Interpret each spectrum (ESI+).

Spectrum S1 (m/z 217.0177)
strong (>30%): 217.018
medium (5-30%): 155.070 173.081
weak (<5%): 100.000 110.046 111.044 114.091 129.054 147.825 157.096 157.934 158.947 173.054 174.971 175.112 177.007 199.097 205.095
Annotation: By mass alone: 111.044 C6H7O2+. Retention time: 88.9 min.

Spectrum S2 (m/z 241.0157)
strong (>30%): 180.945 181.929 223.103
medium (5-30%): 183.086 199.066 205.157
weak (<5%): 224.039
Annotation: Likely inorganic or metal-containing ion. Retention time: 88.2 min.

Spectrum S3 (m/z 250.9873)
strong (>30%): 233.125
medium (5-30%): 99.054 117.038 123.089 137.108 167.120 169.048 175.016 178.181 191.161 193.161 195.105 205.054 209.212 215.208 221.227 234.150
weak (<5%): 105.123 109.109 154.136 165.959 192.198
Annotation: Likely inorganic or metal-containing ion. A better scan would help confirm this. Retention time: 87.0 min.

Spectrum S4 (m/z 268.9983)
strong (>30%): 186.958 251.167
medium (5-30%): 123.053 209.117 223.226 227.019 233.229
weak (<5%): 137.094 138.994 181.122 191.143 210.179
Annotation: Likely salt cluster ion: C6H9O6Na4+. A better scan would help confirm this. Retention time: 87.8 min.

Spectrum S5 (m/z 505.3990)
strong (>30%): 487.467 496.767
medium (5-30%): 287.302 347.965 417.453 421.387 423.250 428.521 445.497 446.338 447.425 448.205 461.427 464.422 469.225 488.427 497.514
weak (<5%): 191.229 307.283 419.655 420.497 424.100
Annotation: Ion formula probably C30H53N2O4+. A better scan would help confirm this. Retention time: 88.4 min.

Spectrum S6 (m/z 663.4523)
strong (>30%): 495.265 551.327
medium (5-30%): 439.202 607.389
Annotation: Tentatively Tris(2,4-di-tert-butylphenyl)phosphate, CC(C)(C)c1ccc(OP(=O)(Oc2ccc(C(C)(C)C)cc2C(C)(C)C)Oc2ccc(C(C)(C)C)cc2C(C)(C)C)c(C(C)(C)C)c1 (C42H63O4P, [M+H]+). Likely class: Organic phosphoric acids and derivatives. Retention time: 88.3 min.
Fragment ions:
607.389 C38H56O4P+ (C4H8 lost)
551.327 C34H48O4P+ (C8H16 lost)
495.265 C30H40O4P+ (C12H24 lost)
439.202 C26H32O4P+
Chance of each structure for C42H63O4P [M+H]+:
Tris(2,4-di-tert-butylphenyl)phosphate, CC(C)(C)c1ccc(OP(=O)(Oc2ccc(C(C)(C)C)cc2C(C)(C)C)Oc2ccc(C(C)(C)C)cc2C(C)(C)C)c(C(C)(C)C)c1, p=54%
tris(3,5-ditert-butylphenyl) phosphate, CC(C)(C)c1cc(OP(=O)(Oc2cc(C(C)(C)C)cc(C(C)(C)C)c2)Oc2cc(C(C)(C)C)cc(C(C)(C)C)c2)cc(C(C)(C)C)c1, p=4%
not listed, p=42%

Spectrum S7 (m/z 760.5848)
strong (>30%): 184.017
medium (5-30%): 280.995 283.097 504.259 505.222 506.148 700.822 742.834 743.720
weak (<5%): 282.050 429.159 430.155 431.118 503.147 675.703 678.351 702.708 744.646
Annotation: Ion formula probably C42H83NO8P+. A better scan would help confirm this. Retention time: 88.6 min.

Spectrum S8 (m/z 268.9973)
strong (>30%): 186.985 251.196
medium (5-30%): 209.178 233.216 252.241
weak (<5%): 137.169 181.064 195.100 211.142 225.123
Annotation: Likely salt cluster ion: C6H9O6Na4+. A better scan would help confirm this. Retention time: 88.9 min.

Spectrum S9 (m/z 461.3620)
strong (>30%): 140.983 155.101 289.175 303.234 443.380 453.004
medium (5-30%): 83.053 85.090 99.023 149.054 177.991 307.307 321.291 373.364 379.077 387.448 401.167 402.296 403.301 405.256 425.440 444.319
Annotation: Ion formula probably C29H49O4+. A better scan would help confirm this. Some main peaks are unassigned, so the spectrum may be mixed. Retention time: 87.1 min.

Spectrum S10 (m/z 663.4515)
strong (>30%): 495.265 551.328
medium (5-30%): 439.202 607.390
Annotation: Tentatively Tris(2,4-di-tert-butylphenyl)phosphate, CC(C)(C)c1ccc(OP(=O)(Oc2ccc(C(C)(C)C)cc2C(C)(C)C)Oc2ccc(C(C)(C)C)cc2C(C)(C)C)c(C(C)(C)C)c1 (C42H63O4P, [M+H]+). Likely class: Organic phosphoric acids and derivatives. Retention time: 87.3 min.
Fragment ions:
607.390 C38H56O4P+ (C4H8 lost)
551.328 C34H48O4P+ (C8H16 lost)
495.265 C30H40O4P+ (C12H24 lost)
439.202 C26H32O4P+
Chance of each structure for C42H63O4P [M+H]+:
Tris(2,4-di-tert-butylphenyl)phosphate, CC(C)(C)c1ccc(OP(=O)(Oc2ccc(C(C)(C)C)cc2C(C)(C)C)Oc2ccc(C(C)(C)C)cc2C(C)(C)C)c(C(C)(C)C)c1, p=54%
tris(3,5-ditert-butylphenyl) phosphate, CC(C)(C)c1cc(OP(=O)(Oc2cc(C(C)(C)C)cc(C(C)(C)C)c2)Oc2cc(C(C)(C)C)cc(C(C)(C)C)c2)cc(C(C)(C)C)c1, p=4%
not listed, p=42%

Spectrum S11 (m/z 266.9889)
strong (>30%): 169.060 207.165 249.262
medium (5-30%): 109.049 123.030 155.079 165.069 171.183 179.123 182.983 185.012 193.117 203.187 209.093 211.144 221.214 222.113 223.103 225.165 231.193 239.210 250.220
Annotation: Likely inorganic or metal-containing ion. A better scan would help confirm this. Retention time: 88.4 min.

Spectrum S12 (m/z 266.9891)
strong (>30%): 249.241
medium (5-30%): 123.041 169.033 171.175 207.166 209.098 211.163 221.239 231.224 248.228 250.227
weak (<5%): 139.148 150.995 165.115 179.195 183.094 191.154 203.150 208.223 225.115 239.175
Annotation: Likely inorganic or metal-containing ion. A better scan would help confirm this. Retention time: 87.4 min.

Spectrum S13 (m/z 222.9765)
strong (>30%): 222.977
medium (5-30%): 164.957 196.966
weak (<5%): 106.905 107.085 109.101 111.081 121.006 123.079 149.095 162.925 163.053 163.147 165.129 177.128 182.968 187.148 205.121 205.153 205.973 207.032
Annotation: Likely inorganic or metal-containing ion. Retention time: 88.6 min.

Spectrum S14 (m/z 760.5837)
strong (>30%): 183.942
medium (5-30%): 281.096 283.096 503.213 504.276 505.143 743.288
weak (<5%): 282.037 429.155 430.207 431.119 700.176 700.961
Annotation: Ion formula probably C42H83NO8P+. Some main peaks are unassigned, so the spectrum may be mixed. Retention time: 87.6 min.

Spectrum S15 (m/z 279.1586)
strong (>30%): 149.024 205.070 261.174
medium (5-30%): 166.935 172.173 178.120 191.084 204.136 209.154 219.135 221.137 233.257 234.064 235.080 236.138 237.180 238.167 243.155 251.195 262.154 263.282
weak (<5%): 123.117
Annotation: Ion formula probably C16H23O4+. Some main peaks are unassigned, so the spectrum may be mixed. Retention time: 88.5 min.

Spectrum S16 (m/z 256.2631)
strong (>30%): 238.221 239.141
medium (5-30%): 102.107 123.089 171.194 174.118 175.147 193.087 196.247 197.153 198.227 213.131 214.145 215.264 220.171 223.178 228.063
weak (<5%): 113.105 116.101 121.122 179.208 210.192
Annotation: Ion formula probably C16H34NO+. A better scan would help confirm this. Retention time: 87.1 min.

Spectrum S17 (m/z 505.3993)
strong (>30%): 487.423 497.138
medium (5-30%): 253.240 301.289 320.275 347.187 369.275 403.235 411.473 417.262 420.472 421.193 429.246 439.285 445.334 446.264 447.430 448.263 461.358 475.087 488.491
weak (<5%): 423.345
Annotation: Ion formula probably C30H53N2O4+. A better scan would help confirm this. Retention time: 87.4 min.

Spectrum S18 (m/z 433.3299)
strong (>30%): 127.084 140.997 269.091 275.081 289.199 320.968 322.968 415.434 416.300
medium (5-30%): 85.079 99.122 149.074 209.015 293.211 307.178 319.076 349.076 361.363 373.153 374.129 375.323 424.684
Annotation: Ion formula probably C27H45O4+. Some main peaks are unassigned, so the spectrum may be mixed. Retention time: 88.8 min.

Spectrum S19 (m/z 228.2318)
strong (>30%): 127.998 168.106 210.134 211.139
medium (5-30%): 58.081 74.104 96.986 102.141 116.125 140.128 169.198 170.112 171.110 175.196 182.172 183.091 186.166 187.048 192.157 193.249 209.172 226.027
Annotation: Ion formula probably C14H30NO+. A better scan would help confirm this. Some main peaks are unassigned, so the spectrum may be mixed. Retention time: 87.0 min.

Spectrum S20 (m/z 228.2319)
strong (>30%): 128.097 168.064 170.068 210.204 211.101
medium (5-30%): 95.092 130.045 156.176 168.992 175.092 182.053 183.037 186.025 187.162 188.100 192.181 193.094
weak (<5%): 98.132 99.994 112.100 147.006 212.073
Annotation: Ion formula probably C14H30NO+. A better scan would help confirm this. Some main peaks are unassigned, so the spectrum may be mixed. Retention time: 88.0 min.

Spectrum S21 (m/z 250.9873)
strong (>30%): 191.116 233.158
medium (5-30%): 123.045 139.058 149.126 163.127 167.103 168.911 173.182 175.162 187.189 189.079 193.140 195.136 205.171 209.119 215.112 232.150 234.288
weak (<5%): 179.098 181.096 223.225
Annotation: Likely inorganic or metal-containing ion. A better scan would help confirm this. Retention time: 88.0 min.

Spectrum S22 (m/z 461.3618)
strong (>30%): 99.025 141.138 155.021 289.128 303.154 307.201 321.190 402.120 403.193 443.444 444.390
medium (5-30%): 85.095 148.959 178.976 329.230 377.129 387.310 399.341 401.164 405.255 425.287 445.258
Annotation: Ion formula probably C29H49O4+. A better scan would help confirm this. Some main peaks are unassigned, so the spectrum may be mixed. Retention time: 88.1 min.

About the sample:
Species: Homo sapiens
MS platform: LTQ Orbitrap Velos
Study design: Human Calu-3 2B4 lung cells were mock-treated or infected with MERS-CoV variants (icMERS, RFP-reporter, and deletion mutants delta16, delta35, delta4b) and sampled over a time course. Lipid extracts were analysed to study the host lipidome response to infection.
Material: Calu-3 2B4 cells
Time: 3 hours
Method: lipidomics, positive mode
Treatment: MERS-CoV delta35 mutant infection
Title: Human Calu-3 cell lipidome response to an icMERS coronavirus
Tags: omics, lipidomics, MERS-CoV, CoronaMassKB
